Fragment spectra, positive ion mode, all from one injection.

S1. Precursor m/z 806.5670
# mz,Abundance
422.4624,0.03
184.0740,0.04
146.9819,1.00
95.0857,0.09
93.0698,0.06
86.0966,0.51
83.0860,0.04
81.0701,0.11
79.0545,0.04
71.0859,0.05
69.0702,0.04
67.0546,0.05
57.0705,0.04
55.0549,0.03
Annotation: Likely formula C44H82NO8P ([M+Na]+, ion C44H82NNaO8P+). Elutes at 396 s.

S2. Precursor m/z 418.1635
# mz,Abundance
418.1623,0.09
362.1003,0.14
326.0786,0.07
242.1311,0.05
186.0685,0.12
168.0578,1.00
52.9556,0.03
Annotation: [M+H]+ of C19H28ClNO7; probably CC(NC(C)(C)C)C(OC1OC(C(=O)O)C(O)C(O)C1O)c1cccc(Cl)c1 or a near isomer. Class: Organooxygen compounds. Elutes at 153 s.
Ranked candidates for C19H28ClNO7 [M+H]+: CC(NC(C)(C)C)C(OC1OC(C(=O)O)C(O)C(O)C1O)c1cccc(Cl)c1, p=0.74; CC(C(O)c1cccc(Cl)c1)N(C1OC(C(=O)O)C(O)C(O)C1O)C(C)(C)C, p=0.09; something else, p=0.17

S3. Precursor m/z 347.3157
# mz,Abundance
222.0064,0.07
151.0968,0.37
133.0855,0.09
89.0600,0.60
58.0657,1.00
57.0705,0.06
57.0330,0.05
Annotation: Composition C20H43O4+; not identified further. Another ion of the same compound would help confirm this. Some main peaks are unassigned, so the spectrum may be mixed. Elutes at 381 s.

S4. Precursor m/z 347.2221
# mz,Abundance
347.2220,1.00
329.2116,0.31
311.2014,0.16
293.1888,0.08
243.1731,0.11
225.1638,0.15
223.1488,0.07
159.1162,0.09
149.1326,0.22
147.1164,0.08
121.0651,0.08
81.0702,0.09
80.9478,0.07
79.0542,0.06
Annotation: Fragments: 329.2116 C21H29O3+, 311.2014 C21H27O2+, 225.1638 C17H21+, 159.1162 C12H15+, 149.1326 C11H17+, 81.0702 C6H9+. Composition C21H31O4+; not identified further. Elutes at 190 s.
Ranked candidates: Tetrahydrocortisone, CC12CCC(O)CC1CCC1C2C(=O)CC2(C)C1CCC2(O)C(=O)CO as [M+H-H2O]+, p=0.30; CC12CCCC=C1CCC1C2C(=O)CC2(C)C1CCC2(O)C(=O)CO as [M+H]+, p=0.25; 2beta,21-Dihydroxypregn-4-ene-3,20-dione, CC12CC(O)C(=O)C=C1CCC1C2CCC2(C)C(C(=O)CO)CCC12 as [M+H]+, p=0.06; CC12CCCC1C1CCC3=CC(=O)C(C(=O)CO)CC3(CO)C1CC2 as [M+H]+, p=0.05; something else, p=0.34

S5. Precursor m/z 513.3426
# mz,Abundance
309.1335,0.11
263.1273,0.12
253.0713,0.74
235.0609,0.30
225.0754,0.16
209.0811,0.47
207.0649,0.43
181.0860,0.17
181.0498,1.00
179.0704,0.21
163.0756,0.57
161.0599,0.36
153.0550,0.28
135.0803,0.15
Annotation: Peaks explained: 253.0713 C12H13O6+, 181.0498 C9H9O4+. Likely formula C28H48O8 ([M+H]+, ion C28H49O8+). Elutes at 403 s.

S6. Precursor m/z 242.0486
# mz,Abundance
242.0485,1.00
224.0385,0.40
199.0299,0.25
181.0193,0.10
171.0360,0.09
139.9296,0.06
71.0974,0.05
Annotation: Likely formula C10H11NO4S ([M+H]+, ion C10H12NO4S+). Elutes at 135 s.

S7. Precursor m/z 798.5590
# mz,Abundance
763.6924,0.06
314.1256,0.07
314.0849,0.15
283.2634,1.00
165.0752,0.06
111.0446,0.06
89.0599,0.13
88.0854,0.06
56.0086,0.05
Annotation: Fragment formulas: 283.2634 C18H35O2+, 165.0752 C6H13O5+, 111.0446 C6H7O2+, 89.0599 C4H9O2+. Likely formula C40H76O14 ([M+NH4]+, ion C40H80NO14+). Elutes at 387 s.
Ranked candidates for C40H76O14 [M+NH4]+: CCCCCCCCCCCCCCCC(=O)OCCOCCOCCOCCOCCOCCOCCOCCOCCOC(=O)CCCCC(=O)O, p=0.17; something else, p=0.83

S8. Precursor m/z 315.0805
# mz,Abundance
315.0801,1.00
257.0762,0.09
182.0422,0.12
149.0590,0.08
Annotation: Main product ions: 257.0762 C10H13N2O6+, 182.0422 C6H9NNaO4+, 149.0590 C9H9O2+. [M+Na]+ of C10H16N2O8, probably EDTA, O=C(O)CN(CCN(CC(=O)O)CC(=O)O)CC(=O)O. Elutes at 50 s.
Ranked candidates for C10H16N2O8 [M+Na]+: EDTA, O=C(O)CN(CCN(CC(=O)O)CC(=O)O)CC(=O)O, p=0.86; something else, p=0.14

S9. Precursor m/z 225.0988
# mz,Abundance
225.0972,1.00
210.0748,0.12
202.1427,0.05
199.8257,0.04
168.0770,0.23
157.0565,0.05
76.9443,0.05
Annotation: Likely formula C9H12N4O3 ([M+H]+, ion C9H13N4O3+). Elutes at 73 s.
Ranked candidates for C9H12N4O3 [M+H]+: Theacrine, Cn1c(=O)c2c(n(C)c1=O)n(C)c(=O)n2C, p=0.46; something else, p=0.54

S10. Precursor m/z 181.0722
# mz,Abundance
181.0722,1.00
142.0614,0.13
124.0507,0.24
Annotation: Peaks explained: 142.0614 C5H8N3O2+, 124.0507 C5H6N3O+. [M+H]+ of C7H8N4O2, probably Theophylline, Cn1c(=O)c2[nH]cnc2n(C)c1=O. Class: Imidazopyrimidines. Elutes at 43 s.
Ranked candidates for C7H8N4O2 [M+H]+: Theophylline, Cn1c(=O)c2[nH]cnc2n(C)c1=O, p=0.75; Paraxanthine, Cn1c(O)nc2ncn(C)c2c1=O, p=0.09; 1,9-dimethyl-3H-purine-2,6-dione, Cn1c(=O)[nH]c2c(ncn2C)c1=O, p=0.04; something else, p=0.12

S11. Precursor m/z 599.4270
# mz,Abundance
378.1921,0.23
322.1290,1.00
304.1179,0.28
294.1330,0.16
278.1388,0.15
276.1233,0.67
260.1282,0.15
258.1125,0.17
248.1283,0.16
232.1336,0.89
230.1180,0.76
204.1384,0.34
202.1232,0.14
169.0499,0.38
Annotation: By mass alone: 169.0499 C8H9O4+. Elutes at 399 s.

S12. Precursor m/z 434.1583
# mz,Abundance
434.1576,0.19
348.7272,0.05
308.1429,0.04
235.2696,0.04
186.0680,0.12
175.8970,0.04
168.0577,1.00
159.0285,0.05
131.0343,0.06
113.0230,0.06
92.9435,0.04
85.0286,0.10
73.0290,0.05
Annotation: Ion formula probably C19H29ClNO8+. Elutes at 149 s.

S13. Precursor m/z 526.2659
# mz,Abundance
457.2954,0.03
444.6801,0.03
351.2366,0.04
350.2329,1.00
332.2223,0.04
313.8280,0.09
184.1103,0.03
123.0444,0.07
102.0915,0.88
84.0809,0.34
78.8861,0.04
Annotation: Ranked ion formulas (unconfirmed): C26H40NO10+, score 0.78; C27H44NO5S2+, score 0.10. Under C26H40NO10+: main product ions: 350.2329 C20H32NO4+, 123.0444 C7H7O2+. Precursor loses C6H8O6 to 350.2329. Elutes at 200 s.

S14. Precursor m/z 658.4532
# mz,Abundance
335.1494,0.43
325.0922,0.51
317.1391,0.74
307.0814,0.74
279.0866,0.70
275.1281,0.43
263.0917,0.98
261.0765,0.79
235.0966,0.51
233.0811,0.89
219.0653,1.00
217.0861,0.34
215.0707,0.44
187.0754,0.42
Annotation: No annotation. Elutes at 419 s.

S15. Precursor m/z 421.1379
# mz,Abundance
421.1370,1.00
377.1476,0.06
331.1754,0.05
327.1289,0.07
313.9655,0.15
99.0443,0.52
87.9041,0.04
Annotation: Precursor loses CO2 to 377.1476. By mass alone: 99.0443 C5H7O2+. Elutes at 265 s.

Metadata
Source: Homo sapiens
MS platform: Q Exactive
Run details: clinical group: osteoarthritis; material: plasma
Dataset: 05122022 Osteoarthritis plasma
Keywords: plasma, arthritis
